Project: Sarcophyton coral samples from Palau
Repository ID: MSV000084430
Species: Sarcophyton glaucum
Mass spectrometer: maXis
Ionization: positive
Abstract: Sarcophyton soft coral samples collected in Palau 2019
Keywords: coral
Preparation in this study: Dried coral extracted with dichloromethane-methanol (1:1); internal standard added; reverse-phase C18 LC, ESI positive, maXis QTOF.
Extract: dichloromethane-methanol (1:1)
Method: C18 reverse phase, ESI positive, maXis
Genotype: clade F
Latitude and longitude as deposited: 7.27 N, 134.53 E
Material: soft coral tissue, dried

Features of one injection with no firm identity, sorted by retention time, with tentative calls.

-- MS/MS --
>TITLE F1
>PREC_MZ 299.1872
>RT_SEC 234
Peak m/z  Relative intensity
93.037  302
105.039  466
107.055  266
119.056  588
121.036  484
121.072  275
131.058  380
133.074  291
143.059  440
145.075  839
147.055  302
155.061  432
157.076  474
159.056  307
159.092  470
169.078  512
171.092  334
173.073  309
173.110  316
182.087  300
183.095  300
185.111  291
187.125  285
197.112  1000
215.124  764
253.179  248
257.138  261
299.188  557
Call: Small ions: 157.076 C10H9N2+.

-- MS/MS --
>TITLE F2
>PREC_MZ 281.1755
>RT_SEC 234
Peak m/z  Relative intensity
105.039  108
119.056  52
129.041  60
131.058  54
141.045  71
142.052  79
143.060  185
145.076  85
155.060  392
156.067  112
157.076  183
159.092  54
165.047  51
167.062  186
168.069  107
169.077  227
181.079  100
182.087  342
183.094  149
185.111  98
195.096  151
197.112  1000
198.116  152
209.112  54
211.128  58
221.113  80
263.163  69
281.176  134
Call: Tentative composition C16H25O4+. This spectrum alone may not be enough to confirm it. Some main peaks are unassigned, so the spectrum may be mixed.

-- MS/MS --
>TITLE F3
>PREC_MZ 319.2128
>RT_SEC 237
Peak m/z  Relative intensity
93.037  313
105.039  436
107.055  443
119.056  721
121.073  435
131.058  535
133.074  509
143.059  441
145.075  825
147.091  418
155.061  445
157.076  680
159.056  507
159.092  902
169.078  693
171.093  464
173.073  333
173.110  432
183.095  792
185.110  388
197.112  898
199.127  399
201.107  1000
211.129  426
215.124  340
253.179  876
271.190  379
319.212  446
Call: Small ions: 157.076 C10H9N2+.

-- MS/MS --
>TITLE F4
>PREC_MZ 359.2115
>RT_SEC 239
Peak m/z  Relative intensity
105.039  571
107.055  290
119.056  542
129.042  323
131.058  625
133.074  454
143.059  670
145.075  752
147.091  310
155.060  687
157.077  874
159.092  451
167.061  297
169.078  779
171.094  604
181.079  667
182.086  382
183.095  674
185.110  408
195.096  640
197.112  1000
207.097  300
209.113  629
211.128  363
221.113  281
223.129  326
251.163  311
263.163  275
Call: Small ions: 167.061 C11H7N2+, 157.077 C10H9N2+.

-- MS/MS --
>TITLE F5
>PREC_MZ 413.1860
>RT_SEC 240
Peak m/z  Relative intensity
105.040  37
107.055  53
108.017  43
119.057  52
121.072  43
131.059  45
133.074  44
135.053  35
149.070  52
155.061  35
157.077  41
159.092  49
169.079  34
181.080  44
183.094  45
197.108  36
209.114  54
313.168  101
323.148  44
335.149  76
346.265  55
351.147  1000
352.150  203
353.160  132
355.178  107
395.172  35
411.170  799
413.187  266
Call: Unassigned.

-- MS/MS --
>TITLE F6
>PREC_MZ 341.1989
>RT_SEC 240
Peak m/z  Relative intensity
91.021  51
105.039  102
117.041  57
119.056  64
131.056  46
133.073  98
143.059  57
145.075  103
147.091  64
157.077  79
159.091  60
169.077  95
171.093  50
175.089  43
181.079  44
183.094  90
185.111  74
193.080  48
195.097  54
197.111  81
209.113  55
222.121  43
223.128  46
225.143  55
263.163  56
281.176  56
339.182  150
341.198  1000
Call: Unassigned.

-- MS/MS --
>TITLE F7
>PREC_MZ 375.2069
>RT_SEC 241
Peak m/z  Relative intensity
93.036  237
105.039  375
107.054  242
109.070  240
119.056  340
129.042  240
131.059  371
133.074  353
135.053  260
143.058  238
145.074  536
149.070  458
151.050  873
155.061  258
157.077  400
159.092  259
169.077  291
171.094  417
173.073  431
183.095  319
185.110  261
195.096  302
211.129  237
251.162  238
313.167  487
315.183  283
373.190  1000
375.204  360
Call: Small ions: 157.077 C10H9N2+.

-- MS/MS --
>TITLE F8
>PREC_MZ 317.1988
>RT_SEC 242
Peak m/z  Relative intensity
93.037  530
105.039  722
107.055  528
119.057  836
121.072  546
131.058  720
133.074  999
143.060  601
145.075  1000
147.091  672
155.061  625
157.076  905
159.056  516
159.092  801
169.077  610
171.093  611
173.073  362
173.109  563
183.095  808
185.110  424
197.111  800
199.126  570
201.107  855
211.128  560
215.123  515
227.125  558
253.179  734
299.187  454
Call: Mass differences fit H2O to 299.187. Small ions: 169.077 C11H9N2+, 157.076 C10H9N2+.

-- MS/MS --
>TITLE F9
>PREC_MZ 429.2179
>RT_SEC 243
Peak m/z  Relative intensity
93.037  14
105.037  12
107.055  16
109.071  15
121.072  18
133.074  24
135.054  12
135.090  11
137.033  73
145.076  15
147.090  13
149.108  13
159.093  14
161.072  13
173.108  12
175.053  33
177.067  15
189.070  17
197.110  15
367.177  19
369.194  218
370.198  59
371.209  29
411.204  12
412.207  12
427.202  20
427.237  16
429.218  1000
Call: Small ions: 149.108 C9H13N2+, 145.076 C9H9N2+.

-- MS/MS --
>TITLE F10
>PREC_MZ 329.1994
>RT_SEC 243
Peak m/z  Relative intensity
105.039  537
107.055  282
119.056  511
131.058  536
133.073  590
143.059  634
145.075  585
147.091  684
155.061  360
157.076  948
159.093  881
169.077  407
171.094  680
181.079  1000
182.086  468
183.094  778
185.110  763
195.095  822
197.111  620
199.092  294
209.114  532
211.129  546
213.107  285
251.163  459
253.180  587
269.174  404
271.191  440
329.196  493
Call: Small ions: 157.076 C10H9N2+.

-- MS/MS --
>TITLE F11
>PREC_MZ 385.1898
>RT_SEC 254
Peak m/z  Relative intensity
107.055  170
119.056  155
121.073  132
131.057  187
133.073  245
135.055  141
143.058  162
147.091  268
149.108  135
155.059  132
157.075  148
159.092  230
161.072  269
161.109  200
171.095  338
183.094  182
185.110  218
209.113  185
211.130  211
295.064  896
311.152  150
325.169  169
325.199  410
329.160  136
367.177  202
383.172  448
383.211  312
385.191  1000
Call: Mass differences fit C2H4O2 to 325.169. Small ions: 149.108 C9H13N2+.

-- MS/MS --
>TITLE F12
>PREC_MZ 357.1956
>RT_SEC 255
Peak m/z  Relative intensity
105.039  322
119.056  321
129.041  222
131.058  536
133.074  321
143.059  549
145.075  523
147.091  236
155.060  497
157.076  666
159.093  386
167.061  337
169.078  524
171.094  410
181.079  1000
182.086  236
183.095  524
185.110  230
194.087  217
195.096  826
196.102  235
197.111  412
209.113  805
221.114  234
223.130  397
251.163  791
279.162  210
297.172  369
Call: Small ions: 167.061 C11H7N2+, 157.076 C10H9N2+.

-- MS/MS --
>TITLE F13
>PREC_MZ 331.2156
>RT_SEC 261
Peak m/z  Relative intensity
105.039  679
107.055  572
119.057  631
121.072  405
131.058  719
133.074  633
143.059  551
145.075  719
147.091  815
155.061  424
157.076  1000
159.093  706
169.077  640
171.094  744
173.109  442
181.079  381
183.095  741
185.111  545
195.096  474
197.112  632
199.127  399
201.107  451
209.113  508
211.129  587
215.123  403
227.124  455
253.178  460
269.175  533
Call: Small ions: 157.076 C10H9N2+.

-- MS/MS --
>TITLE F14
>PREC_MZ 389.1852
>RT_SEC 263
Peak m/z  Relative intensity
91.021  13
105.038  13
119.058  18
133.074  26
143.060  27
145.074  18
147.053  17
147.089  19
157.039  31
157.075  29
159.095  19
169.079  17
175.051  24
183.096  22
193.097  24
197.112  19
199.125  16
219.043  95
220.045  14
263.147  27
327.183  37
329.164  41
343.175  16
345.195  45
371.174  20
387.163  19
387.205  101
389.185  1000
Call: Tentative composition C24H25N2O3+. A better scan would help confirm this.

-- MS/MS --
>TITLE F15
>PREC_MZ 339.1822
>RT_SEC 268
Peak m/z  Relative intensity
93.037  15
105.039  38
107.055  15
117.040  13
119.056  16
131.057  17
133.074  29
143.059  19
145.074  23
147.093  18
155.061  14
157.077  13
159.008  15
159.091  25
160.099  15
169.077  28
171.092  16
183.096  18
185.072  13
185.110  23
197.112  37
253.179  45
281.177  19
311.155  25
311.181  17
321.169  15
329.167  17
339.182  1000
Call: Tentative composition C19H23N4O2+. A better scan would help confirm this.
